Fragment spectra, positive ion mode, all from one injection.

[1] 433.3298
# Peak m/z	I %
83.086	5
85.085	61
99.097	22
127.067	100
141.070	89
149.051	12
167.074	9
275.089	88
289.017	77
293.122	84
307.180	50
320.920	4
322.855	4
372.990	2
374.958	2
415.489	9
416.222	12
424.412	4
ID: Ion formula probably C27H45O4+. This scan alone may not settle the call. Some main peaks are unassigned, so the spectrum may be mixed. Observed at 13.9 min.

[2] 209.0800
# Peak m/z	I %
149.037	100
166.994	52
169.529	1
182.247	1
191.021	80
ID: Reads as siloxane background ion. This scan alone may not settle the call. Confidence 0.93. Observed at 14.2 min.

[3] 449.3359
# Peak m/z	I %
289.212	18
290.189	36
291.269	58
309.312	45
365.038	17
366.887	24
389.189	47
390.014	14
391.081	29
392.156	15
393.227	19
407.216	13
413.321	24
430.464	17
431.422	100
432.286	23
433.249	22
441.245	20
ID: Ion formula probably C26H45N2O4+. This scan alone may not settle the call. Some main peaks are unassigned, so the spectrum may be mixed. Observed at 14.4 min.

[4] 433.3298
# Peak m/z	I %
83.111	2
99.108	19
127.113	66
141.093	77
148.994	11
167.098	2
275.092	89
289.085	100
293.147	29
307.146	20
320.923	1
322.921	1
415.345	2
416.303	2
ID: Ion formula probably C27H45O4+. This scan alone may not settle the call. Some main peaks are unassigned, so the spectrum may be mixed. Observed at 14.4 min.

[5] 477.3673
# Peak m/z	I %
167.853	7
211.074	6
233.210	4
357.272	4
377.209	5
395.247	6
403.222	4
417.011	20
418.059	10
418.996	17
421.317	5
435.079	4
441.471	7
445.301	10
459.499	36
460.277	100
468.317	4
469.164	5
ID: Ion formula probably C28H49N2O4+. This scan alone may not settle the call. Some main peaks are unassigned, so the spectrum may be mixed. Observed at 13.6 min.

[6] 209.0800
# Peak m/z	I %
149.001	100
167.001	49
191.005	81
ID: Ion formula probably C11H13O4+. Some main peaks are unassigned, so the spectrum may be mixed. Observed at 14.4 min.

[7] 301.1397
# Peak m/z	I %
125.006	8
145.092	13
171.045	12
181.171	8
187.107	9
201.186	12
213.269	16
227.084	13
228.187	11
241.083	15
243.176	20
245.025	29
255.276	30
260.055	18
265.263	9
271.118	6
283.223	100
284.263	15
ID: Ion formula probably C16H22NaO4+. This scan alone may not settle the call. Observed at 14.3 min.

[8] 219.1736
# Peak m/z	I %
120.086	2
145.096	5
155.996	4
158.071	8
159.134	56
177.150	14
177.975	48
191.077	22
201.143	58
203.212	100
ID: Ion formula probably C15H23O+. This scan alone may not settle the call. Some main peaks are unassigned, so the spectrum may be mixed. Observed at 14.3 min.

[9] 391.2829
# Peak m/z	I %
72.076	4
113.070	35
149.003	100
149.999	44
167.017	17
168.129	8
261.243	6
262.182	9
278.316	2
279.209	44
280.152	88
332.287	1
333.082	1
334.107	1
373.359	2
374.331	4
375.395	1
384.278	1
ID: Ion formula probably C24H39O4+. This scan alone may not settle the call. Some main peaks are unassigned, so the spectrum may be mixed. Observed at 14.3 min.

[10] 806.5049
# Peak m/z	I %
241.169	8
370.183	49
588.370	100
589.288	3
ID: Ion formula probably C48H69N3NaO6+. This scan alone may not settle the call. Observed at 14.1 min.

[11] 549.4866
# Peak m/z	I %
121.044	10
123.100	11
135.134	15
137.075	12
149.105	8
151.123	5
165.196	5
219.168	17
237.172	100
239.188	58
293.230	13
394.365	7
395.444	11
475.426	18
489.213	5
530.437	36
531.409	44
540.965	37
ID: The ion is C35H65O4+. This scan alone may not settle the call. Some main peaks are unassigned, so the spectrum may be mixed. Observed at 14.8 min.

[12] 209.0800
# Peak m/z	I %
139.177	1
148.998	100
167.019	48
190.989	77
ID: Ion formula probably C11H13O4+. This scan alone may not settle the call. Some main peaks are unassigned, so the spectrum may be mixed. Observed at 13.6 min.

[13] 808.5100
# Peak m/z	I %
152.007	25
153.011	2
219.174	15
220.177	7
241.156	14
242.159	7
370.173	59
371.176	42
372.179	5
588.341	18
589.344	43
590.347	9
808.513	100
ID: Ion formula probably C48H69N3NaO6+. The selected precursor is its M+2 isotope peak. Confidence 0.54. Observed at 14.2 min.

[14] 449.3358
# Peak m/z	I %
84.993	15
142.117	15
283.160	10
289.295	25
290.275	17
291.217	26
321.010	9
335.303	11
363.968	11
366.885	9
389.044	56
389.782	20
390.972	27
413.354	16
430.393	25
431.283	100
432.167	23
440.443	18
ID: Ion formula probably C26H45N2O4+. This scan alone may not settle the call. Some main peaks are unassigned, so the spectrum may be mixed. Observed at 13.5 min.

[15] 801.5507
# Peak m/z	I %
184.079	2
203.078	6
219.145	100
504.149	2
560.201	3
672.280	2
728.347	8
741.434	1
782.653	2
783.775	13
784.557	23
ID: Tentatively Irganox 3114, CC(C)(C)c1cc(Cn2c(=O)n(Cc3cc(C(C)(C)C)c(O)c(C(C)(C)C)c3)c(=O)n(Cc3cc(C(C)(C)C)c(O)c(C(C)(C)C)c3)c2=O)cc(C(C)(C)C)c1O or a related isomer (C48H69N3O6, [M+NH4]+). This scan alone may not settle the call. Confidence 0.66. Observed at 14.4 min.
Peak formulas, by exact mass: 219.145: C8H19N4O3+
Structure candidates for C48H69N3O6 [M+NH4]+, most likely first: Irganox 3114, CC(C)(C)c1cc(Cn2c(=O)n(Cc3cc(C(C)(C)C)c(O)c(C(C)(C)C)c3)c(=O)n(Cc3cc(C(C)(C)C)c(O)c(C(C)(C)C)c3)c2=O)cc(C(C)(C)C)c1O: 31%; something else: 69%

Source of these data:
Species: Homo sapiens
MS platform: LTQ Velos ETD
Study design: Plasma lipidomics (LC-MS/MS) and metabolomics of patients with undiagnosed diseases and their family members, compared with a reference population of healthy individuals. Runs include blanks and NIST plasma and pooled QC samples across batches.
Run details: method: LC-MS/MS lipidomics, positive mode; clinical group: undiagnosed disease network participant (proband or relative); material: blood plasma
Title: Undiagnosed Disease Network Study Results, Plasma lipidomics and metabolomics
